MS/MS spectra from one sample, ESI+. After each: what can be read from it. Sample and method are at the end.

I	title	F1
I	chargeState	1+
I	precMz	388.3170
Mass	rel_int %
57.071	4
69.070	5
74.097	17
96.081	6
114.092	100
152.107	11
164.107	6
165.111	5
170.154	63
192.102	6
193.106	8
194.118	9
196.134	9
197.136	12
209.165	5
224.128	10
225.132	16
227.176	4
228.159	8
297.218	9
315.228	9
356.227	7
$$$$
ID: Best ion formula, uncertain: C20H42N3O4+. (p = 0.53). Retention 4.5 min.
Annotated peaks: 228.159 C12H22NO3+; 227.176 C12H23N2O2+; 209.165 C12H21N2O+; 196.134 C11H18NO2+; 194.118 C11H16NO2+; 192.102 C11H14NO2+; 170.154 C10H20NO+; 164.107 C10H14NO+; 152.107 C9H14NO+; 114.092 C6H12NO+; 96.081 C6H10N+; 74.097 C4H12N+; 69.070 C5H9+; 57.071 C4H9+

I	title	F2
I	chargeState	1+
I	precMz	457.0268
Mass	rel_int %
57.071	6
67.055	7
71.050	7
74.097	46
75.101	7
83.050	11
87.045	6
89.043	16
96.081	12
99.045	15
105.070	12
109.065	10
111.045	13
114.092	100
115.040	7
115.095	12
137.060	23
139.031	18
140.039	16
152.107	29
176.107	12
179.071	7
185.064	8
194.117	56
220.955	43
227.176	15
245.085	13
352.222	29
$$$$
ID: By mass alone: 152.107 C9H14NO+, 115.040 C5H7O3+, 114.092 C6H12NO+, 111.045 C6H7O2+, 109.065 C7H9O+, 105.070 C8H9+, 99.045 C5H7O2+, 96.081 C6H10N+, 83.050 C5H7O+, 74.097 C4H12N+, 71.050 C4H7O+, 67.055 C5H7+. Retention 4.6 min.

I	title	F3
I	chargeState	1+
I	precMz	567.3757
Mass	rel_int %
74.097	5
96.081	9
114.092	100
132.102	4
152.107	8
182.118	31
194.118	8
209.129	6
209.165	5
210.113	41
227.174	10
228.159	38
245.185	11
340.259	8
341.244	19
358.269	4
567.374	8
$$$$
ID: Best ion formula, uncertain: C29H51N4O7+. (p = 0.61). Retention 4.6 min.
Possible structures for C29H50N4O7 [M+H]+ (probability): CC1CC(=O)N(CCCCCC(=O)NCCCCCC(=O)NCCCCCC(=O)NCCCCCC(=O)O)C1=O (in silico): 0.14; something else: 0.86
Annotated peaks: 567.374 C29H51N4O7+ precursor; 228.159 C12H22NO3+; 210.113 C11H16NO3+; 209.165 C12H21N2O+; 209.129 C11H17N2O2+; 194.118 C11H16NO2+; 182.118 C10H16NO2+; 152.107 C9H14NO+; 132.102 C6H14NO2+; 114.092 C6H12NO+; 96.081 C6H10N+; 74.097 C4H12N+

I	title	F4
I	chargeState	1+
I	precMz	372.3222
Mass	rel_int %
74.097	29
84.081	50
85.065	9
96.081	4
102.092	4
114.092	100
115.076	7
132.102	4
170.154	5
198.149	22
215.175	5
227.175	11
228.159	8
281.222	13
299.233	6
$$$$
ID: Formula candidates: C20H42N3O3+, score 0.50. By mass alone: 115.076 C6H11O2+, 114.092 C6H12NO+, 85.065 C5H9O+, 84.081 C5H10N+, 74.097 C4H12N+. Retention 4.6 min.

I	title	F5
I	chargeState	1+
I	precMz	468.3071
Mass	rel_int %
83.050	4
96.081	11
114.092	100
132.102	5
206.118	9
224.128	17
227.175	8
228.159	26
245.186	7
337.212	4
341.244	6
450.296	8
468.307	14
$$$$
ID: Likely formula C24H41N3O6 ([M+H]+, ion C24H42N3O6+). (p = 0.85). Retention 4.6 min.
Annotated peaks: 468.307 C24H42N3O6+ precursor; 228.159 C12H22NO3+; 227.175 C12H23N2O2+; 224.128 C12H18NO3+; 206.118 C12H16NO2+; 132.102 C6H14NO2+; 114.092 C6H12NO+; 96.081 C6H10N+; 83.050 C5H7O+

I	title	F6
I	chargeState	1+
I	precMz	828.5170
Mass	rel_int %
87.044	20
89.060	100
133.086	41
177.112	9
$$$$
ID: Tentatively OCCOCCOCCOCCOCCOCCOCCOCCOCCOCCOCCOCCOCCOCCOCCOCCOCCOCCO (C36H74O19, [M+NH4]+). Class: Organooxygen compounds. (p = 0.69). Retention 4.6 min.
Possible structures for C36H74O19 [M+NH4]+ (probability): OCCOCCOCCOCCOCCOCCOCCOCCOCCOCCOCCOCCOCCOCCOCCOCCOCCOCCO: 0.69; something else: 0.31
Annotated peaks: 177.112 C8H17O4+; 133.086 C6H13O3+; 89.060 C4H9O2+; 87.044 C4H7O2+

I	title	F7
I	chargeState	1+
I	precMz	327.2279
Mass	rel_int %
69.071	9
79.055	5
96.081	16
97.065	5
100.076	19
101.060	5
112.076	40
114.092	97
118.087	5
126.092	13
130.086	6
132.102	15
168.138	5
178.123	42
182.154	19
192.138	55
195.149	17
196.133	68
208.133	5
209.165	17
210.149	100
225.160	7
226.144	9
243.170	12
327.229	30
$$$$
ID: Likely formula C17H30N2O4 ([M+H]+, ion C17H31N2O4+). (p = 0.84). Retention 4.6 min.
Annotated peaks: 327.229 C17H31N2O4+ precursor; 243.170 C12H23N2O3+ (loss of C5H8O); 226.144 C12H20NO3+; 225.160 C12H21N2O2+; 210.149 C12H20NO2+; 209.165 C12H21N2O+; 208.133 C12H18NO2+; 196.133 C11H18NO2+; 195.149 C11H19N2O+; 192.138 C12H18NO+; 182.154 C11H20NO+; 178.123 C11H16NO+; 168.138 C10H18NO+; 132.102 C6H14NO2+; 130.086 C6H12NO2+; 126.092 C7H12NO+; 118.087 C5H12NO2+; 114.092 C6H12NO+; 112.076 C6H10NO+; 101.060 C5H9O2+; 100.076 C5H10NO+; 97.065 C6H9O+; 96.081 C6H10N+; 79.055 C6H7+; 69.071 C5H9+

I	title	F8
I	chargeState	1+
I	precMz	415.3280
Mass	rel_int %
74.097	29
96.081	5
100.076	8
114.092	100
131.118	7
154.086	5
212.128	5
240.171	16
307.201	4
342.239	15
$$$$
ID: Formula candidates: C21H43N4O4+, score 0.13. By mass alone: 154.086 C8H12NO2+, 131.118 C6H15N2O+, 114.092 C6H12NO+, 100.076 C5H10NO+, 74.097 C4H12N+. Retention 4.6 min.

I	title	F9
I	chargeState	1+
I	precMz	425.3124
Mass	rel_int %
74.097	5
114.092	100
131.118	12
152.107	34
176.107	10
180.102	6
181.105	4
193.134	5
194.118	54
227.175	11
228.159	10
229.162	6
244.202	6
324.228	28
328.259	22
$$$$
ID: By mass alone: 152.107 C9H14NO+, 131.118 C6H15N2O+, 114.092 C6H12NO+, 74.097 C4H12N+. Retention 4.6 min.

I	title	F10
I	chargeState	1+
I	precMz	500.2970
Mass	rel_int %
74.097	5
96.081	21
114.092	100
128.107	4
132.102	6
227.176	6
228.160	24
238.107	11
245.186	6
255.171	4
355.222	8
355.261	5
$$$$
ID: By mass alone: 132.102 C6H14NO2+, 114.092 C6H12NO+, 96.081 C6H10N+. Retention 4.6 min.

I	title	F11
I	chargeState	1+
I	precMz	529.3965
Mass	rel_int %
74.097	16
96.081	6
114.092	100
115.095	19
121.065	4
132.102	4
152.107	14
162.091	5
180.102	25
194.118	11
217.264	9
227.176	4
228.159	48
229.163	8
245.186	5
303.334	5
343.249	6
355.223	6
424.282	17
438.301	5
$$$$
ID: By mass alone: 114.092 C6H12NO+, 96.081 C6H10N+, 74.097 C4H12N+. Retention 4.6 min.

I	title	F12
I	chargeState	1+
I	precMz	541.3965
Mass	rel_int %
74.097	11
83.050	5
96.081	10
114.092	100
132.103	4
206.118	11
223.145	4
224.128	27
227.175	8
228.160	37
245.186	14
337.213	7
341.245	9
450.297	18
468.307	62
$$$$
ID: Best ion formula, uncertain: C28H53N4O6+. Another ion of the same compound would help confirm this. (p = 0.87). Retention 4.6 min.
Annotated peaks: 341.245 C18H33N2O4+; 337.213 C18H29N2O4+; 245.186 C12H25N2O3+; 228.160 C12H22NO3+; 227.175 C12H23N2O2+; 224.128 C12H18NO3+; 223.145 C12H19N2O2+; 206.118 C12H16NO2+; 132.103 C6H14NO2+; 114.092 C6H12NO+; 96.081 C6H10N+; 83.050 C5H7O+; 74.097 C4H12N+

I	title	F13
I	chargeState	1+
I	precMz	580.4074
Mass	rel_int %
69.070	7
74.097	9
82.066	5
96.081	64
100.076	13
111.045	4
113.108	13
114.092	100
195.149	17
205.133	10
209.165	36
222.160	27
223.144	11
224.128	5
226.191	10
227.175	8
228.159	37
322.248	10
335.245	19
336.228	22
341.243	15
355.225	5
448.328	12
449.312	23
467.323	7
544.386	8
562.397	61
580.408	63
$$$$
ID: By mass alone: 114.092 C6H12NO+, 113.108 C6H13N2+, 100.076 C5H10NO+, 96.081 C6H10N+, 74.097 C4H12N+, 69.070 C5H9+. Retention 4.6 min.

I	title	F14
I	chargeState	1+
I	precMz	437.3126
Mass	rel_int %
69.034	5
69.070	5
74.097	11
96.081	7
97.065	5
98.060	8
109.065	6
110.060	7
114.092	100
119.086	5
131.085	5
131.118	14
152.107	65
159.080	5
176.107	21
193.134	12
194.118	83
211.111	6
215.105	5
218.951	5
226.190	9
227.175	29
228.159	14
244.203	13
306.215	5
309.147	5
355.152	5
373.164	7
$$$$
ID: Likely formula C23H40N4O4 ([M+H]+, ion C23H41N4O4+). (p = 0.73). Retention 4.6 min.
Annotated peaks: 244.203 C12H26N3O2+; 228.159 C12H22NO3+; 227.175 C12H23N2O2+; 194.118 C11H16NO2+; 193.134 C11H17N2O+; 176.107 C11H14NO+; 159.080 C11H11O+; 152.107 C9H14NO+; 131.118 C6H15N2O+; 131.085 C10H11+; 119.086 C9H11+; 114.092 C6H12NO+; 110.060 C6H8NO+; 109.065 C7H9O+; 98.060 C5H8NO+; 97.065 C6H9O+; 96.081 C6H10N+; 74.097 C4H12N+; 69.070 C5H9+; 69.034 C4H5O+

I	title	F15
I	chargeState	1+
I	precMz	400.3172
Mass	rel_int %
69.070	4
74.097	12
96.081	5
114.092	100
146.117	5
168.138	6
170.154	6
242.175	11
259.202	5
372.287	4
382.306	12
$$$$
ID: Likely formula C21H41N3O4 ([M+H]+, ion C21H42N3O4+). (p = 0.85). Retention 4.6 min.
Annotated peaks: 372.287 C19H38N3O4+ (loss of C2H4); 259.202 C13H27N2O3+; 170.154 C10H20NO+; 168.138 C10H18NO+; 146.117 C7H16NO2+; 114.092 C6H12NO+; 96.081 C6H10N+; 74.097 C4H12N+; 69.070 C5H9+

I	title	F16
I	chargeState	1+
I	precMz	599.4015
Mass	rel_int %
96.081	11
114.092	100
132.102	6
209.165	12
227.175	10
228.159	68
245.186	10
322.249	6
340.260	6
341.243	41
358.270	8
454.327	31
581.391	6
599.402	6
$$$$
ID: Tentatively O=C(O)CCCCCNC(=O)CCCCCNC(=O)CCCCCNC(=O)CCCCCNC(=O)CCCCC(=O)O (C30H54N4O8, [M+H]+). (p = 0.52). Retention 4.6 min.
Possible structures for C30H54N4O8 [M+H]+ (probability): O=C(O)CCCCCNC(=O)CCCCCNC(=O)CCCCCNC(=O)CCCCCNC(=O)CCCCC(=O)O: 0.52; something else: 0.48
Annotated peaks: 599.402 C30H55N4O8+ precursor; 340.260 C18H34N3O3+; 245.186 C12H25N2O3+; 228.159 C12H22NO3+; 227.175 C12H23N2O2+; 209.165 C12H21N2O+; 132.102 C6H14NO2+; 114.092 C6H12NO+; 96.081 C6H10N+

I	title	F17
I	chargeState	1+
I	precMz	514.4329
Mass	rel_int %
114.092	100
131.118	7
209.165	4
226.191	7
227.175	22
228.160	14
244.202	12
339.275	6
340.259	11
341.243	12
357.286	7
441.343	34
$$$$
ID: By mass alone: 131.118 C6H15N2O+, 114.092 C6H12NO+. Retention 4.6 min.

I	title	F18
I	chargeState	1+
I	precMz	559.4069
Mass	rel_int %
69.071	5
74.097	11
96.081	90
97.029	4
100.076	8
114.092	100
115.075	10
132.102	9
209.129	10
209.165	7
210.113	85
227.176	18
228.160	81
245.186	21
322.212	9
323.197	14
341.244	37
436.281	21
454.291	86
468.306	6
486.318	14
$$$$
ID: Likely formula C28H51N3O7 ([M+NH4]+, ion C28H55N4O7+). (p = 0.83). Retention 4.7 min.
Annotated peaks: 486.318 C24H44N3O7+ (loss of C4H11N); 245.186 C12H25N2O3+; 228.160 C12H22NO3+; 227.176 C12H23N2O2+; 210.113 C11H16NO3+; 209.165 C12H21N2O+; 209.129 C11H17N2O2+; 132.102 C6H14NO2+; 115.075 C6H11O2+; 114.092 C6H12NO+; 100.076 C5H10NO+; 97.029 C5H5O2+; 96.081 C6H10N+; 74.097 C4H12N+; 69.071 C5H9+

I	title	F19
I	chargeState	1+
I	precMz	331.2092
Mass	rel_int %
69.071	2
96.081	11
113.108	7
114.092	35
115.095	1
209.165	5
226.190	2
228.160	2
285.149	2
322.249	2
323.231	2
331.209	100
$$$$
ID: Best ion formula, uncertain: C15H32NaO6+. Another ion of the same compound would help confirm this. Retention 4.7 min.

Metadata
Source given for the study: environmental samples
Mass spectrometer: Q Exactive HF
Preparation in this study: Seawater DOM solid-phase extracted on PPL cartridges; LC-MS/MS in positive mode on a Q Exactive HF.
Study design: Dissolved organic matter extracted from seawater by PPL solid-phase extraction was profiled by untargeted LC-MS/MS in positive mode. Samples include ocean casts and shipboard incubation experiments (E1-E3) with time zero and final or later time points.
Sample: extract: PPL solid-phase extraction; setting: incubation experiment E1; material: seawater dissolved organic matter; method: LC-MS/MS positive mode, Q Exactive HF
Project: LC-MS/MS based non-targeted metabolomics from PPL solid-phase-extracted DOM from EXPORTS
